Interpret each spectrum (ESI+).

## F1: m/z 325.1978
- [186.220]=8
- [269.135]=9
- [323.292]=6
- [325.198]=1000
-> Ion formula C16H30NaO5+; adduct and structure open. Another ion of the same compound would help confirm this. Elutes at 395 s.

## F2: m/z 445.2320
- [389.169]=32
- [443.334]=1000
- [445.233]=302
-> Best ion formula, uncertain: C20H39NaO7P+. Much of the strong signal is not assigned to this ion. Elutes at 400 s.

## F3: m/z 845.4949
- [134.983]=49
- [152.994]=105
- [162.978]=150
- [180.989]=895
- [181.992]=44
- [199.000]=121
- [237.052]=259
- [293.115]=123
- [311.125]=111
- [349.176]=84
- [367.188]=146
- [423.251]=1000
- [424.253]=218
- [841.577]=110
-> Best ion formula, uncertain: C40H79O14P2+. Confidence 0.66. Elutes at 399 s.

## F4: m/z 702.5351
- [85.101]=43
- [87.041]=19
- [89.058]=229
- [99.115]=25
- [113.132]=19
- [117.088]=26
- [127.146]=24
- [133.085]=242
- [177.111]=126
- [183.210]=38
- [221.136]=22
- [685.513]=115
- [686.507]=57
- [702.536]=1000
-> Best ion formula, uncertain: C35H76NO12+. This scan alone may not settle the call. Confidence 0.73. Elutes at 396 s.

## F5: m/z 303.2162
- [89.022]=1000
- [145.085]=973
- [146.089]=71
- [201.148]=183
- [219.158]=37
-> C16H31O5+; most likely C16H30O5 as [M+H]+. No structure assigned. This scan alone may not settle the call. Confidence 0.92. Elutes at 397 s.
Chance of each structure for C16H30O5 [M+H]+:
- dibutyl 2-butoxybutanedioate, CCCCOC(=O)CC(OCCCC)C(=O)OCCCC 0.45
- bis(2-methylpropyl) 2-(2-methylpropoxy)butanedioate, CC(C)COC(=O)CC(OCC(C)C)C(=O)OCC(C)C 0.13
- not listed 0.42

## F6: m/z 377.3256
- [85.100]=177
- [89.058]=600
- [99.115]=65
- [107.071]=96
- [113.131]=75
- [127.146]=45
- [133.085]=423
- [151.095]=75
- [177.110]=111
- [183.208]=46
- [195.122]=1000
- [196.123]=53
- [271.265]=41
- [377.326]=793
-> Best ion formula, uncertain: C21H45O5+. Another ion of the same compound would help confirm this. Confidence 0.82. Elutes at 403 s.

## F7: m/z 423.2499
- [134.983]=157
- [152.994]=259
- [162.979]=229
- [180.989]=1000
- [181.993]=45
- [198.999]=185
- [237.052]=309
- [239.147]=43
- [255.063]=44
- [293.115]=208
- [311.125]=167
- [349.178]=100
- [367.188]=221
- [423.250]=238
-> [M+H]+ of C20H39O7P, probably dibutyl 2-dibutoxyphosphorylbutanedioate, CCCCOC(=O)CC(C(=O)OCCCC)P(=O)(OCCCC)OCCCC. Confidence 0.76. Elutes at 400 s.
Chance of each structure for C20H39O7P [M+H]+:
- dibutyl 2-dibutoxyphosphorylbutanedioate, CCCCOC(=O)CC(C(=O)OCCCC)P(=O)(OCCCC)OCCCC 0.76
- not listed 0.24

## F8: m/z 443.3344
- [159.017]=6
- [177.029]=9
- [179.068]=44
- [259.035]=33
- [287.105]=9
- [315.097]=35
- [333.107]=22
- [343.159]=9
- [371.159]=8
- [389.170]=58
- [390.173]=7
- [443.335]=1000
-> Ion formula C23H48NaO6+; adduct and structure open. Another ion of the same compound would help confirm this. Elutes at 398 s.

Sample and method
Source: Homo sapiens
Instrument: maXis
Material: feces
Project: Danone fermentation study
